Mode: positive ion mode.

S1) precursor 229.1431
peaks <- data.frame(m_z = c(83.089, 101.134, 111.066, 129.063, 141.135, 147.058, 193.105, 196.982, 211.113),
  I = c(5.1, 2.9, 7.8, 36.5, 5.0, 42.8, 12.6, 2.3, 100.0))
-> Composition C12H21O4+; not identified further. A better scan would help confirm this. Some main peaks are unassigned, so the spectrum may be mixed. It comes off at 65 s.

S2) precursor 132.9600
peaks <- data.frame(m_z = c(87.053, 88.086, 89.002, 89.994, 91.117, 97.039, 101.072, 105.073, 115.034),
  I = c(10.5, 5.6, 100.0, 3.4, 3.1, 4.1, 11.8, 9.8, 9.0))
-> Likely inorganic or metal-containing ion. A better scan would help confirm this. It comes off at 69 s.

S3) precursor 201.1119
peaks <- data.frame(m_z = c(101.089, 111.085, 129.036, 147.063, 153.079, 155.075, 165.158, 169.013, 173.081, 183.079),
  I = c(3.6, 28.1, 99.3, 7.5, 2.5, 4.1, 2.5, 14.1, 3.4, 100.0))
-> Ion formula probably C10H17O4+. A better scan would help confirm this. Some main peaks are unassigned, so the spectrum may be mixed. It comes off at 70 s.

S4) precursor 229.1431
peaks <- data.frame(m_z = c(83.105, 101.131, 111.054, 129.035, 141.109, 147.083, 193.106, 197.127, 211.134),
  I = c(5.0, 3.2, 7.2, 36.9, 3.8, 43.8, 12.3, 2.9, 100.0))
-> Ion formula probably C12H21O4+. A better scan would help confirm this. It comes off at 62 s.
Annotated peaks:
- m/z 211.134 C12H19O3+ (H2O lost)

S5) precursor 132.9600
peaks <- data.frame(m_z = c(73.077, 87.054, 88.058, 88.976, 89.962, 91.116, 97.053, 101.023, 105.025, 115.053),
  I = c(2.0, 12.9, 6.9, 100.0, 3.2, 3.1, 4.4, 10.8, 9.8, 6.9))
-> Likely inorganic or metal-containing ion. A better scan would help confirm this. It comes off at 65 s.

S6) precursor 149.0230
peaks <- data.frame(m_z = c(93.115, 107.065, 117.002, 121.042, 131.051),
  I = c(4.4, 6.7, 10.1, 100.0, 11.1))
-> Ion formula probably C8H5O3+. A better scan would help confirm this. Some main peaks are unassigned, so the spectrum may be mixed. It comes off at 62 s.

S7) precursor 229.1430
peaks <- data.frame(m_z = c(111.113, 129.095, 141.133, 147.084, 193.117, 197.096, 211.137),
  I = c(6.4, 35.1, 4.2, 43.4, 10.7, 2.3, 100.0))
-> Ion formula probably C12H21O4+. A better scan would help confirm this. Some main peaks are unassigned, so the spectrum may be mixed. It comes off at 64 s.

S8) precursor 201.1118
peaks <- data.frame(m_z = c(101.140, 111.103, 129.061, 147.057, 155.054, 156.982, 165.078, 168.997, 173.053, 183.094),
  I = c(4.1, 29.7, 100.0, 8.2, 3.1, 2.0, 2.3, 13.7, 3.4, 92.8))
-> Ion formula probably C10H17O4+. A better scan would help confirm this. Some main peaks are unassigned, so the spectrum may be mixed. It comes off at 64 s.

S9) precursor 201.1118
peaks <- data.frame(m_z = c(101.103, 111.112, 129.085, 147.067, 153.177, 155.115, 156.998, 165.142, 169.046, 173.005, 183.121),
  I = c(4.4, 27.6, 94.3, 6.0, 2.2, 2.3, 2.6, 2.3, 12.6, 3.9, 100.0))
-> Ion formula probably C10H17O4+. A better scan would help confirm this. Some main peaks are unassigned, so the spectrum may be mixed. It comes off at 66 s.

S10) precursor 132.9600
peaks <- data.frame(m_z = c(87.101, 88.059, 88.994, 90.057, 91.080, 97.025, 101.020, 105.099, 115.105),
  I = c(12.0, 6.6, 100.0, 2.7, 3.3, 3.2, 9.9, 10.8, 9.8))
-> Likely inorganic or metal-containing ion. A better scan would help confirm this. It comes off at 67 s.

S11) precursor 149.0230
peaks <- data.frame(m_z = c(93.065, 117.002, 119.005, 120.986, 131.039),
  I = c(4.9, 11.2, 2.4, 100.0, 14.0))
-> Ion formula probably C8H5O3+. A better scan would help confirm this. Some main peaks are unassigned, so the spectrum may be mixed. It comes off at 66 s.

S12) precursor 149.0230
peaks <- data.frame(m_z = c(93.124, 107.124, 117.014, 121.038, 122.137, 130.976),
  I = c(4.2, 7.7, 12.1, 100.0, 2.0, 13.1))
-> Ion formula probably C8H5O3+. A better scan would help confirm this. Some main peaks are unassigned, so the spectrum may be mixed. It comes off at 63 s.

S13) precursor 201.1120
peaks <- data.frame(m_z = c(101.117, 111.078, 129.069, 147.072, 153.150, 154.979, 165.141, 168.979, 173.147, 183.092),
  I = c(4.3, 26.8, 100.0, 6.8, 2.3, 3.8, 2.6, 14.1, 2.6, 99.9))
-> Ion formula probably C10H17O4+. A better scan would help confirm this. Some main peaks are unassigned, so the spectrum may be mixed. It comes off at 67 s.

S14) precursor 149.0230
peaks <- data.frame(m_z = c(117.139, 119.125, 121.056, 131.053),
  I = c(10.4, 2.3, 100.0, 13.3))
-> Ion formula probably C8H5O3+. A better scan would help confirm this. Some main peaks are unassigned, so the spectrum may be mixed. It comes off at 68 s.

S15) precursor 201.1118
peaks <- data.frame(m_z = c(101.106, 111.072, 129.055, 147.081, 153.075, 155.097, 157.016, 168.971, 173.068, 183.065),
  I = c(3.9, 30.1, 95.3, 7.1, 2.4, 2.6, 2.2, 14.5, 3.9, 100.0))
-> Ion formula probably C10H17O4+. A better scan would help confirm this. Some main peaks are unassigned, so the spectrum may be mixed. It comes off at 63 s.

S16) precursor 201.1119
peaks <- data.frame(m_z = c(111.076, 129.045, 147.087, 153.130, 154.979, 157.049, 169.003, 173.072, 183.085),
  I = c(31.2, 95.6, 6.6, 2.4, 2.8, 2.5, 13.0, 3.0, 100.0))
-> Ion formula probably C10H17O4+. A better scan would help confirm this. Some main peaks are unassigned, so the spectrum may be mixed. It comes off at 65 s.

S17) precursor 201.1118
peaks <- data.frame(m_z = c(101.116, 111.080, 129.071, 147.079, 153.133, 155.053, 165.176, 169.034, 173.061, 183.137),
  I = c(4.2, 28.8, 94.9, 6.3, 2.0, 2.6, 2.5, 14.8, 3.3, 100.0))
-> Ion formula probably C10H17O4+. A better scan would help confirm this. It comes off at 62 s.
Annotated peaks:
- m/z 111.080 C7H11O+ (C3H6O3 lost)
- m/z 129.071 C10H9+ (H8O4 lost)
- m/z 147.079 C10H11O+ (3 H2O lost)

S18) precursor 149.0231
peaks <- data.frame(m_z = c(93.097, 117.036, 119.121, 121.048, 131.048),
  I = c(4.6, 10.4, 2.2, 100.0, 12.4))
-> Ion formula probably C8H5O3+. A better scan would help confirm this. Some main peaks are unassigned, so the spectrum may be mixed. It comes off at 69 s.

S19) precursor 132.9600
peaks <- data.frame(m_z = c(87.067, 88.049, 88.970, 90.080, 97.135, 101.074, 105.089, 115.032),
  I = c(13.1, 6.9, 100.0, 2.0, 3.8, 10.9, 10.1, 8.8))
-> Likely inorganic or metal-containing ion. A better scan would help confirm this. It comes off at 64 s.

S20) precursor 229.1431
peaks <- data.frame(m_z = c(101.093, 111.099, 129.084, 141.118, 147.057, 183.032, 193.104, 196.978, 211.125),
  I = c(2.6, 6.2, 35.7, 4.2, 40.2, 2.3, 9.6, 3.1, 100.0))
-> Ion formula probably C12H21O4+. A better scan would help confirm this. Some main peaks are unassigned, so the spectrum may be mixed. It comes off at 66 s.

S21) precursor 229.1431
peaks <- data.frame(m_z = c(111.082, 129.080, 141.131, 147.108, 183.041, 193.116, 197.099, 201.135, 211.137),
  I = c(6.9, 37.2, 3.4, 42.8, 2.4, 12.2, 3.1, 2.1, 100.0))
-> Ion formula probably C12H21O4+. Some main peaks are unassigned, so the spectrum may be mixed. It comes off at 61 s.

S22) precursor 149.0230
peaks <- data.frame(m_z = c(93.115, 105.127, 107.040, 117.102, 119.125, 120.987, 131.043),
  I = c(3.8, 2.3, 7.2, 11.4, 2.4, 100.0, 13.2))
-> Ion formula probably C8H5O3+. A better scan would help confirm this. Some main peaks are unassigned, so the spectrum may be mixed. It comes off at 65 s.

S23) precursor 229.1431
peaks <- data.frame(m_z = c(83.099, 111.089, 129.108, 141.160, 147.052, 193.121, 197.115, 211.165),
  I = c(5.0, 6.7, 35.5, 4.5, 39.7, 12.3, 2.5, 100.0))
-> Ion formula probably C12H21O4+. A better scan would help confirm this. Some main peaks are unassigned, so the spectrum may be mixed. It comes off at 68 s.

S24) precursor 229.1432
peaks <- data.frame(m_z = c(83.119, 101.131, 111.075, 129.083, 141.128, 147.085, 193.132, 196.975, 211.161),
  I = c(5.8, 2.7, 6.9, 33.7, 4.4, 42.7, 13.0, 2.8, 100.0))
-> Ion formula probably C12H21O4+. A better scan would help confirm this. Some main peaks are unassigned, so the spectrum may be mixed. It comes off at 69 s.

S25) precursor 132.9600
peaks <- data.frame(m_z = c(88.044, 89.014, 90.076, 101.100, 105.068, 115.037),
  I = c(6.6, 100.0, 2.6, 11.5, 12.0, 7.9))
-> Likely inorganic or metal-containing ion. A better scan would help confirm this. It comes off at 61 s.

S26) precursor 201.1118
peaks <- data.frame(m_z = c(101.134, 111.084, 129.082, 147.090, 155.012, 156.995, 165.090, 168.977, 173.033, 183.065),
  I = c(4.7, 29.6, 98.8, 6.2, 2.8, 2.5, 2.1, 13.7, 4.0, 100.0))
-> Ion formula probably C10H17O4+. A better scan would help confirm this. Some main peaks are unassigned, so the spectrum may be mixed. It comes off at 68 s.

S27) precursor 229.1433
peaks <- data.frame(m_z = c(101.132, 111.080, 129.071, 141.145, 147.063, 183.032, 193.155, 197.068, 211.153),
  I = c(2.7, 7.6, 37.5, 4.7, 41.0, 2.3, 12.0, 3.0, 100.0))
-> Composition C12H21O4+; not identified further. A better scan would help confirm this. Some main peaks are unassigned, so the spectrum may be mixed. It comes off at 67 s.

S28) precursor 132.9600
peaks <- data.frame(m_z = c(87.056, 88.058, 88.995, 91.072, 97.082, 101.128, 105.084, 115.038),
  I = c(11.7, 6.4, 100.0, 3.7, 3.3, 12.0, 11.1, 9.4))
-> Likely inorganic or metal-containing ion. A better scan would help confirm this. It comes off at 66 s.

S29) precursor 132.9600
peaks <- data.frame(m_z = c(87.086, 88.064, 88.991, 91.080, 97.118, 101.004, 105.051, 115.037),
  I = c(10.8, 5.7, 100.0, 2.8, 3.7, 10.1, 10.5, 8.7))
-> Likely inorganic or metal-containing ion. A better scan would help confirm this. It comes off at 68 s.

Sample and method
Organism: Homo sapiens
Instrument: LTQ Orbitrap Velos (Thermo Scientific)
Material: maternal plasma
Dataset: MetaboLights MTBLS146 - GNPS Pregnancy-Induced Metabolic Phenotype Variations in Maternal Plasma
